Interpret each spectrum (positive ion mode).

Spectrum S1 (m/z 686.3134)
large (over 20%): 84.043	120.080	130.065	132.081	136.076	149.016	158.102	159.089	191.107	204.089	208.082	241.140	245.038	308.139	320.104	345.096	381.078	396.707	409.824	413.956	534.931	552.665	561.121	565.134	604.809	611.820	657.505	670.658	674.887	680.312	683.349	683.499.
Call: Low-mass fragments fit 132.081 C9H10N+, 130.065 C9H8N+. No confident formula. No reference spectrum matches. RT = 203 s

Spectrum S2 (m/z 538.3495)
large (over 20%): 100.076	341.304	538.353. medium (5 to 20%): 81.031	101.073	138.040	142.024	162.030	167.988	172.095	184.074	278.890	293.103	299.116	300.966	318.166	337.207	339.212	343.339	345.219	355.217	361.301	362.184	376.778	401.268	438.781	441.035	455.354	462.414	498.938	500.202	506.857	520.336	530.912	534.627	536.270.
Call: Tentative composition C26H53NO8P+. Estimated probability 0.75. RT = 402 s.
Possible structures for C26H52NO8P [M+H]+ (probability): CCCCCCCCCCCCCCCCCC(=O)OCC(O)COP(=O)(O)OCCNC(=O)CC 39%; other 61%
Peaks: 538.353 precursor; 520.336 C26H51NO7P+ loss of H2O; 345.219 C18H34O4P+; 341.304 C21H41O3+; 318.166 C11H29NO7P+; 184.074 C5H15NO4P+; 138.040 C3H8NO5+; 100.076 C5H10NO+

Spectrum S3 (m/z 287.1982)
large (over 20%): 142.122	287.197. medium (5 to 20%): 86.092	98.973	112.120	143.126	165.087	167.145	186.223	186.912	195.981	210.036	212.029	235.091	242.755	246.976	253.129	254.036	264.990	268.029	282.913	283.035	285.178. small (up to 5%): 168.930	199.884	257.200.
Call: Likely formula C14H26N2O4 ([M+H]+, ion C14H27N2O4+). A better scan would help confirm this. Estimated probability 0.74. RT = 89 s.
Peaks: 287.197 precursor; 165.087 C5H13N2O4+; 142.122 C8H16NO+

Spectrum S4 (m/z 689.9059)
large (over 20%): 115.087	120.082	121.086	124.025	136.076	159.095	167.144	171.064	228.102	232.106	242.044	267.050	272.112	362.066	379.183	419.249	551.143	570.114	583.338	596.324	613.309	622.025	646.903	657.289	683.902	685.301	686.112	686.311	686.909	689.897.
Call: Losses from the precursor: HNCO to 646.903. Low-mass fragments fit 167.144 C11H19O+, 120.082 C8H10N+, 115.087 C5H11N2O+. No confident formula. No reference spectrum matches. RT = 197 s

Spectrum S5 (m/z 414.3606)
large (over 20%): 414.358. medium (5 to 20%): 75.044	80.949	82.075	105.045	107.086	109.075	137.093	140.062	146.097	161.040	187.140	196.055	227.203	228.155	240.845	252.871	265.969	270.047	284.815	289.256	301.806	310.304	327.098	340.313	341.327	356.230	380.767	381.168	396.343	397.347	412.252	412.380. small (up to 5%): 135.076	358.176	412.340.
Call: Tentative composition C24H48NO4+. A better scan would help confirm this. RT = 473 s

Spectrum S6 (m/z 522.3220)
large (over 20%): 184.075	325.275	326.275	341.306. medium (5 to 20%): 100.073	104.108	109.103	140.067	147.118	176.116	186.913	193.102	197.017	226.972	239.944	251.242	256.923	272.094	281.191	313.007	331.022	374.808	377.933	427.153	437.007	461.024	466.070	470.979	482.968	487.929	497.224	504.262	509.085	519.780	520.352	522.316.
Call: Low-mass fragments fit 147.118 C11H15+, 104.108 C5H14NO+. No confident formula. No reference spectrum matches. RT = 346 s

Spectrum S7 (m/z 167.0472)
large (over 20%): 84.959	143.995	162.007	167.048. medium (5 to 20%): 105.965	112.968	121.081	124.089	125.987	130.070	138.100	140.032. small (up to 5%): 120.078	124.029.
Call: Likely calcium adduct ion: CaC4H12N2ONa+. Estimated probability 0.62. RT = 49 s

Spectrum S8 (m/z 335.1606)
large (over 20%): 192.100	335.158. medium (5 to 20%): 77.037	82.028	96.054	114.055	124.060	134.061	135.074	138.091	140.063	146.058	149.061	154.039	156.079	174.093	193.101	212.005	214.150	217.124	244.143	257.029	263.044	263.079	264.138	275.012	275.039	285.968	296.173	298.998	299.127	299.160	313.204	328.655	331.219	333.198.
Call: Low-mass fragments fit 114.055 C5H8NO2+. Candidate ion formulas, none certain: C17H23N2O5+, score 0.09. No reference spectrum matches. RT = 44 s

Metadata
Organism or sample type: Homo sapiens
Mass spectrometer: impact
Study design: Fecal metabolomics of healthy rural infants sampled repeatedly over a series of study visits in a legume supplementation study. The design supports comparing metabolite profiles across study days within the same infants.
Clinical group: healthy
Time: day 0
Material: feces
Method: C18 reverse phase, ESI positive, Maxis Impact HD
Extract: ethanol-water (9:1)
Title: Malawi Legume Study
Tags: Stool, metabolomics
Repository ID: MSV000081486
